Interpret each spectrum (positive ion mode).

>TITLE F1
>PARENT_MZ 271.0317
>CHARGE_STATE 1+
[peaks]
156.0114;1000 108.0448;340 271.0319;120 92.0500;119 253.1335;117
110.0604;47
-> [M+H]+ of C9H10N4O2S2, probably sulfamethizole, Cc1nnc(NS(=O)(=O)c2ccc(N)cc2)s1. Likely class: Benzene and substituted derivatives. RT = 4.2 min.
Possible structures for C9H10N4O2S2 [M+H]+ (probability): sulfamethizole, Cc1nnc(NS(=O)(=O)c2ccc(N)cc2)s1 (0.89); none of these (0.11)

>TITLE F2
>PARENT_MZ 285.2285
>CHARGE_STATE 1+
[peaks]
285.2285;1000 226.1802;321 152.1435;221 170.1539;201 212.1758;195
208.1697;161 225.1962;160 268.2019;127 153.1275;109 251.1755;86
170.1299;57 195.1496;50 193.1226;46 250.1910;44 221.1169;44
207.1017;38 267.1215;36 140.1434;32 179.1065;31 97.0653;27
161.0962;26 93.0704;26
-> Neutral losses: NH3 to 268.2019. Likely formula C14H28N4O2 ([M+H]+, ion C14H29N4O2+). RT = 5.0 min

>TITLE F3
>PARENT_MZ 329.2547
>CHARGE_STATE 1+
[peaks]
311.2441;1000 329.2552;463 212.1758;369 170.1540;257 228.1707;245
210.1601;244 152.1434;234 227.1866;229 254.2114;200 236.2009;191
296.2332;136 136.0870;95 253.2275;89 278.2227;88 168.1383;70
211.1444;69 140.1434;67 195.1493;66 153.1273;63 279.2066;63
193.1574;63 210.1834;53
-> Neutral losses: H2O to 311.2441. Likely formula C16H32N4O3 ([M+H]+, ion C16H33N4O3+). RT = 6.1 min

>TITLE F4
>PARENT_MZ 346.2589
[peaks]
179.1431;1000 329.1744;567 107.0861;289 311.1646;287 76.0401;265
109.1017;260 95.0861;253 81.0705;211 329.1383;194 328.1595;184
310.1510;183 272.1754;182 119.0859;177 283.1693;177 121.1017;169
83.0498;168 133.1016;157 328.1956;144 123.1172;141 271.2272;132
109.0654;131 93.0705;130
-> Neutral losses: C2H5NO2 to 271.2272. Ion formula probably C18H36NO5+. RT = 8.1 min

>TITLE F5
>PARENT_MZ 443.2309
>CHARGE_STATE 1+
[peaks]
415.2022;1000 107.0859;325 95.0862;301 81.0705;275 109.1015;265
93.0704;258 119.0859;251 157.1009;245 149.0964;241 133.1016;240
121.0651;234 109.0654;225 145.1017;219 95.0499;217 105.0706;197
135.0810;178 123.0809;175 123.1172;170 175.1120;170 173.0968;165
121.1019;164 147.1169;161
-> Neutral losses: C2H4 to 415.2022. Fragments with one fitting formula: 107.0859 C8H11+, 95.0862 C7H11+, 81.0705 C6H9+. Formula candidates: C19H39O9S+, score 0.09. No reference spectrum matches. RT = 9.6 min

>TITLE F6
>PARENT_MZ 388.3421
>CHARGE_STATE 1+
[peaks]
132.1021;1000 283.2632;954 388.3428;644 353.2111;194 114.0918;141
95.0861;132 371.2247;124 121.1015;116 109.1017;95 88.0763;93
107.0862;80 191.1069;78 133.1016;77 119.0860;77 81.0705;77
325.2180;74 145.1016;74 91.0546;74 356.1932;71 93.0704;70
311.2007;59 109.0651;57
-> [M+H]+ of C22H45NO4; a weak lead is 2-[bis(2-hydroxyethyl)amino]ethyl hexadecanoate, CCCCCCCCCCCCCCCC(=O)OCCN(CCO)CCO or something close to it. Likely class: Fatty Acyls. RT = 10.3 min.
Possible structures for C22H45NO4 [M+H]+ (probability): 2-[bis(2-hydroxyethyl)amino]ethyl hexadecanoate, CCCCCCCCCCCCCCCC(=O)OCCN(CCO)CCO (0.18); none of these (0.82)

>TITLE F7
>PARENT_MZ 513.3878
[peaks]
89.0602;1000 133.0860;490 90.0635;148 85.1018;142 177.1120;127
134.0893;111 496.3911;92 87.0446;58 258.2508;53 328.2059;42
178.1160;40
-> Fragments with one fitting formula: 133.0860 C6H13O3+, 89.0602 C4H9O2+, 85.1018 C6H13+. Commonly read as 133.0860 (polyethylene glycol unit), 89.0602 (polyethylene glycol unit), though other structures fit. No formula scored well. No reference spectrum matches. RT = 11.6 min

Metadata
Source given for the study: environmental samples
Instrument: Q Exactive
Preparation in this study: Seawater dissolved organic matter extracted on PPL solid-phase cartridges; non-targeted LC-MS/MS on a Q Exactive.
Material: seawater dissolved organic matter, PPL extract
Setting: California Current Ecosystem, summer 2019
Extract: PPL solid-phase extraction
Project: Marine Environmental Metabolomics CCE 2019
